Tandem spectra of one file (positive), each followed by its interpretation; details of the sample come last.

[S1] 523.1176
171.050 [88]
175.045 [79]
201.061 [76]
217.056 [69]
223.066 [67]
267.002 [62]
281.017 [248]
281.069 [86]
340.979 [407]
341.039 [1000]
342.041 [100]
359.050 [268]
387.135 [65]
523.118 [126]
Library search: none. No confident formula. RT 0.3 min.

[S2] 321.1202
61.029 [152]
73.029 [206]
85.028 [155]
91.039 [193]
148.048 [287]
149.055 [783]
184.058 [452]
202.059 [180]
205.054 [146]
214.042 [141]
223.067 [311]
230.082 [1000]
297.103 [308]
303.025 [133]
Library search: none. No confident formula. Fragments with one fitting formula: 91.039 C3H7O3+, 85.028 C4H5O2+, 73.029 C3H5O2+, 61.029 C2H5O2+. RT 0.3 min.

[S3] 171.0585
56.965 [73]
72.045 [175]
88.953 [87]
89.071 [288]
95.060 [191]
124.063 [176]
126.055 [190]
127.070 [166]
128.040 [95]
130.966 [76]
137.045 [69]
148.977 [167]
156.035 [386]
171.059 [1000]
Likely formula C7H10N2OS ([M+H]+, ion C7H11N2OS+). RT 0.5 min.
Peaks:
72.045: C3H6NO+
89.071: C3H9N2O+
95.060: C5H7N2+
124.063: C6H8N2O+•
156.035: C6H8N2OS+•
171.059: C7H11N2OS+ precursor

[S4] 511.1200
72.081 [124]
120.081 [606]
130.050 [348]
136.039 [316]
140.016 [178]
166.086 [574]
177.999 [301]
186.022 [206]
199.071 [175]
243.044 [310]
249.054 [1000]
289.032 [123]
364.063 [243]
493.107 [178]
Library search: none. Tentative formulas, best first: C22H27N2O8S2+ 0.25. Fragments with one fitting formula: 130.050 C5H8NO3+, 120.081 C8H10N+, 72.081 C4H10N+. RT 0.5 min.

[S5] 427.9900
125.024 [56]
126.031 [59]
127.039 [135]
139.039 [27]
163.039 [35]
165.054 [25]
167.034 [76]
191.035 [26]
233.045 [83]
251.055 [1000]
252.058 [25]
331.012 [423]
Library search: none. No confident formula. Fragments with one fitting formula: 127.039 C6H7O3+, 125.024 C6H5O3+. RT 0.7 min.

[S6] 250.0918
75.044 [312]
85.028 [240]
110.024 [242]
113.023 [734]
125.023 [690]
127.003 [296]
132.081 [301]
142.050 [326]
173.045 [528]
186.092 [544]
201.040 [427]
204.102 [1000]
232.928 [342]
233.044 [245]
The ion is C9H16NO7+. Another ion of the same compound would help confirm this. RT 0.9 min.
Peaks:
75.044: C3H7O2+
85.028: C4H5O2+
110.024: C5H4NO2+
113.023: C5H5O3+
125.023: C6H5O3+
127.003: C5H3O4+
142.050: C6H8NO3+
173.045: C7H9O5+
201.040: C8H9O6+

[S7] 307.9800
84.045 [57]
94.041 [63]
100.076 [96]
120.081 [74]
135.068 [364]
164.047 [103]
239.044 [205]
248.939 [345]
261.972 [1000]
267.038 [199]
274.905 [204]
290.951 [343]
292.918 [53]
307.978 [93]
Reads as metal adduct ion. RT 0.9 min.

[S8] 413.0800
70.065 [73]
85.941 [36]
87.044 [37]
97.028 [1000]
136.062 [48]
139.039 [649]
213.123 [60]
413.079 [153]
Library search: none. Tentative formulas, best first: C20H17N2O6S+ 0.57; C16H17N2O11+ 0.12. Top candidate: [M+H]+ of C20H16N2O6S. If C20H17N2O6S+: peaks explained: 139.039 C7H7O3+, 97.028 C5H5O2+, 70.065 C4H8N+. RT 0.9 min.

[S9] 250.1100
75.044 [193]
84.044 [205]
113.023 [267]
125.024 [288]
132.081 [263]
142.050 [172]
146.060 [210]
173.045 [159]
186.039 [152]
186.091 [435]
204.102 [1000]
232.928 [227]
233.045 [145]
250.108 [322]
The ion is C10H20NO4S+. This scan alone may not settle the call. RT 0.9 min.

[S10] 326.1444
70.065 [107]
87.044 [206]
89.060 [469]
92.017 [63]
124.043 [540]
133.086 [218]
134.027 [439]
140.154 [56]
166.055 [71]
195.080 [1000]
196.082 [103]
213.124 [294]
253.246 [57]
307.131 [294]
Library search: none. No confident formula. Fragments with one fitting formula: 89.060 C4H9O2+, 87.044 C4H7O2+, 70.065 C4H8N+. RT 1.1 min.

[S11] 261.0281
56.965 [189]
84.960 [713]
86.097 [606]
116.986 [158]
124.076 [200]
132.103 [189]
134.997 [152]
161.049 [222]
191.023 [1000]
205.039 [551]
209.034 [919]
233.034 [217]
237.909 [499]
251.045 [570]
Reads as calcium adduct ion (CaC8H13O7+). RT 1.2 min.

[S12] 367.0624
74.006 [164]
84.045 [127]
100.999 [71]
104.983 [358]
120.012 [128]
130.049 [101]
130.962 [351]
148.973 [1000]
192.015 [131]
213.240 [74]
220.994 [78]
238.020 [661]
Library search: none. Tentative formulas, best first: C12H19N2O7S2+ 0.49. Mass differences fit C5H7NO3 to 238.020. Fragments with one fitting formula: 130.049 C5H8NO3+, 84.045 C4H6NO+. RT 1.3 min.

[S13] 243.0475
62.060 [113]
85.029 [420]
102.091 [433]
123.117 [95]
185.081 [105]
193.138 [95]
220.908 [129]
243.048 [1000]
The ion is C8H12NaO7+. This scan alone may not settle the call. RT 1.3 min.

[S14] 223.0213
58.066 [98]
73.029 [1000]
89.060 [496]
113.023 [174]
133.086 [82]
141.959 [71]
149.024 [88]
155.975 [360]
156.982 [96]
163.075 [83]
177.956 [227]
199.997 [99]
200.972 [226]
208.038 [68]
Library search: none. No confident formula. Fragments with one fitting formula: 113.023 C5H5O3+, 73.029 C3H5O2+. RT 1.5 min.

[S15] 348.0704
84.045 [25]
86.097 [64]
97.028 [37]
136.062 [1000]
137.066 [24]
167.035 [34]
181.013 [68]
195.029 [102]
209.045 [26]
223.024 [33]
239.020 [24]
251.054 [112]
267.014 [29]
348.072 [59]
Likely adenosine 5'-monophosphate, Nc1ncnc2c1ncn2C1OC(COP(=O)(O)O)C(O)C1O (C10H14N5O7P, [M+H]+). RT 1.5 min.
Peaks:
86.097: C5H12N+
136.062: C5H6N5+ protonated adenine
251.054: C6H12N4O5P+
348.072: C10H15N5O7P+ precursor
Chance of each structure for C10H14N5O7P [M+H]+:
adenosine 5'-monophosphate, Nc1ncnc2c1ncn2C1OC(COP(=O)(O)O)C(O)C1O, p=0.82
2'-Adenylic acid, Nc1ncnc2c1ncn2C1OC(CO)C(O)C1OP(=O)(O)O, p=0.03
none of these, p=0.15

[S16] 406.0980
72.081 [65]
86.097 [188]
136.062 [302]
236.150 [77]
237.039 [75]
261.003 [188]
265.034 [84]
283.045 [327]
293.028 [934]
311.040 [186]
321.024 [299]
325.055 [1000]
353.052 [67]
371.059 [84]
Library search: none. Tentative formulas, best first: C15H20NO12+ 0.81. If C15H20NO12+: assigned ions: 371.059 C15H15O11+, 353.052 C15H13O10+, 325.055 C14H13O9+, 321.024 C14H9O9+, 311.040 C13H11O9+, 293.028 C13H9O8+, 283.045 C12H11O8+, 265.034 C12H9O7+, 237.039 C11H9O6+, 86.097 C5H12N+, 72.081 C4H10N+. RT 1.5 min.

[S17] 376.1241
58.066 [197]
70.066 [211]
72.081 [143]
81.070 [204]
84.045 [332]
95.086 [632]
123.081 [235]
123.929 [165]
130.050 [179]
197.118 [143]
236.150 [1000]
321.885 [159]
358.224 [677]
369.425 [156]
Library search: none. No confident formula. Fragments with one fitting formula: 130.050 C5H8NO3+, 123.081 C8H11O+, 95.086 C7H11+, 84.045 C4H6NO+, 81.070 C6H9+, 72.081 C4H10N+, 70.066 C4H8N+, 58.066 C3H8N+. RT 1.6 min.

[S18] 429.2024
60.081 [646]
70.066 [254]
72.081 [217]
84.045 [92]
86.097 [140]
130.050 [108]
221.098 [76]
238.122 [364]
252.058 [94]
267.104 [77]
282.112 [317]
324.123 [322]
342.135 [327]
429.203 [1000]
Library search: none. Tentative formulas, best first: C23H29N2O6+ 0.14. Fragments with one fitting formula: 130.050 C5H8NO3+, 86.097 C5H12N+, 84.045 C4H6NO+, 72.081 C4H10N+, 70.066 C4H8N+, 60.081 C3H10N+. RT 1.7 min.

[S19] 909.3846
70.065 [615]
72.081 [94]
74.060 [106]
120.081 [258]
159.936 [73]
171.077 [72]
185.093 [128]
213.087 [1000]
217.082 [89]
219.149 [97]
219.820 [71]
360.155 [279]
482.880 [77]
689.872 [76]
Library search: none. No confident formula. Fragments with one fitting formula: 120.081 C8H10N+, 74.060 C3H8NO+, 72.081 C4H10N+, 70.065 C4H8N+. RT 2.0 min.

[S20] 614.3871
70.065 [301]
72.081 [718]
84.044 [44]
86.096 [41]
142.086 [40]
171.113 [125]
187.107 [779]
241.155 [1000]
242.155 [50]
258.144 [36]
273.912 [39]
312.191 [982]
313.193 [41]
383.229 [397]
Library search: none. No confident formula. Fragments with one fitting formula: 72.081 C4H10N+, 70.065 C4H8N+. RT 2.0 min.

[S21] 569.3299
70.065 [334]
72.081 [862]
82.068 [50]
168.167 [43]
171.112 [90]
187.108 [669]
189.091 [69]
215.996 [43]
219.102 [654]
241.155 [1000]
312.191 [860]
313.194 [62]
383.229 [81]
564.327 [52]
Ion formula probably C26H45N6O8+. Another ion of the same compound would help confirm this. RT 2.0 min.
Peaks:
70.065: C4H8N+
72.081: C4H10N+
171.112: C8H15N2O2+
187.108: C8H15N2O3+
189.091: C12H13O2+
219.102: C13H15O3+
241.155: C12H21N2O3+
312.191: C15H26N3O4+
383.229: C18H31N4O5+

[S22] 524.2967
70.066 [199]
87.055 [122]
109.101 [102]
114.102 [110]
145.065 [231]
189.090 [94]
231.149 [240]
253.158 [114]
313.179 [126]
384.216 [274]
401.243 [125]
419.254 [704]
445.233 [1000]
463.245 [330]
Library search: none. No confident formula. Fragments with one fitting formula: 114.102 C5H12N3+, 109.101 C8H13+, 87.055 C3H7N2O+, 70.066 C4H8N+. RT 2.3 min.

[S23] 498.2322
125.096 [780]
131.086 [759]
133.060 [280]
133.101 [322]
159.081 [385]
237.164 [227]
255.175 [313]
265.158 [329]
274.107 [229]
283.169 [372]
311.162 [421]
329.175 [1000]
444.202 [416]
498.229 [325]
Ion formula probably C24H36NO10+. RT 2.3 min.
Peaks:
125.096: C8H13O+
131.086: C10H11+
133.101: C10H13+
159.081: C11H11O+
237.164: C18H21+
255.175: C18H23O+
265.158: C19H21O+
274.107: C15H16NO4+
283.169: C19H23O2+
329.175: C20H25O4+
444.202: C24H30NO7+
498.229: C24H36NO10+ precursor

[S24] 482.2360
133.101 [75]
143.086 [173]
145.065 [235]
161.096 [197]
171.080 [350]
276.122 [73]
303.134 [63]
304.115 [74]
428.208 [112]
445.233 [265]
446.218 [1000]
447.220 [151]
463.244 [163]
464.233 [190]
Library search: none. Tentative formulas, best first: C22H37NNaO9+ 0.13. Mass differences fit 2 H2O to 446.218. Fragments with one fitting formula: 143.086 C11H11+, 133.101 C10H13+. RT 2.5 min.

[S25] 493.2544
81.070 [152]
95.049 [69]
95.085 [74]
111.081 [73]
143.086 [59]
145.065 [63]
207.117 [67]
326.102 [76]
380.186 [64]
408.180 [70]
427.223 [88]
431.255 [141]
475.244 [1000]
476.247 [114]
Ion formula probably C25H37N2O8+. RT 2.5 min.
Peaks:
81.070: C6H9+
95.049: C6H7O+
95.085: C7H11+
111.081: C7H11O+
143.086: C11H11+
145.065: C10H9O+
207.117: C16H15+
380.186: C23H26NO4+
408.180: C24H26NO5+
427.223: C24H31N2O5+
431.255: C24H35N2O5+
475.244: C25H35N2O7+

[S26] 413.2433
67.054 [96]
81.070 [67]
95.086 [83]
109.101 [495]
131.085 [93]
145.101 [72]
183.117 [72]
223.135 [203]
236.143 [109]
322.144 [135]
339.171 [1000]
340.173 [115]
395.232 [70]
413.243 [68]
Likely formula C24H32N2O4 ([M+H]+, ion C24H33N2O4+). RT 2.6 min.
Peaks:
67.054: C5H7+
81.070: C6H9+
95.086: C7H11+
109.101: C8H13+
131.085: C10H11+
145.101: C11H13+
183.117: C14H15+
223.135: C16H17N+•
236.143: C17H18N+
339.171: C20H23N2O3+
395.232: C24H31N2O3+
413.243: C24H33N2O4+ precursor

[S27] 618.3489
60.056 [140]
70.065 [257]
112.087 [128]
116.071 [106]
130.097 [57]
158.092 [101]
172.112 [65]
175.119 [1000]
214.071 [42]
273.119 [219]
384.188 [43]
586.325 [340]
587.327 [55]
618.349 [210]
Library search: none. No confident formula. Mass differences fit CH4O to 586.325. Fragments with one fitting formula: 172.112 C12H14N+, 130.097 C5H12N3O+, 116.071 C5H10NO2+, 70.065 C4H8N+. RT 2.7 min.

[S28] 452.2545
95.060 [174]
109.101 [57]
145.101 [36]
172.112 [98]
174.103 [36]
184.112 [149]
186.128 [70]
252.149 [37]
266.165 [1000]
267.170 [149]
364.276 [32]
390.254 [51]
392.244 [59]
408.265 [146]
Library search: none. Tentative formulas, best first: C26H34N3O4+ 0.49. Mass differences fit CO2 to 408.265. Fragments with one fitting formula: 172.112 C12H14N+, 109.101 C8H13+, 95.060 C5H7N2+. RT 2.8 min.

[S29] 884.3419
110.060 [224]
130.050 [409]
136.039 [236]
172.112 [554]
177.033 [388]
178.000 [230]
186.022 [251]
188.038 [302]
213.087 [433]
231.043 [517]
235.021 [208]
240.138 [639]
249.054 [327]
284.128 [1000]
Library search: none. No confident formula. Fragments with one fitting formula: 172.112 C12H14N+, 130.050 C5H8NO3+. RT 2.8 min.

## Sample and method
Source given for the study: environmental samples
Acquired on: Q Exactive
Preparation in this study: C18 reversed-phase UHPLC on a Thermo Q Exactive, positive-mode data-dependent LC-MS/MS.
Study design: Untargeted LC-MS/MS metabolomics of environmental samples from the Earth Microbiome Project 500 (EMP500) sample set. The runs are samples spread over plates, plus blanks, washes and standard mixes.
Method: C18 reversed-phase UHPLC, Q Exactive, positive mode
Dataset: EMP 500 Metabolomics
Keywords: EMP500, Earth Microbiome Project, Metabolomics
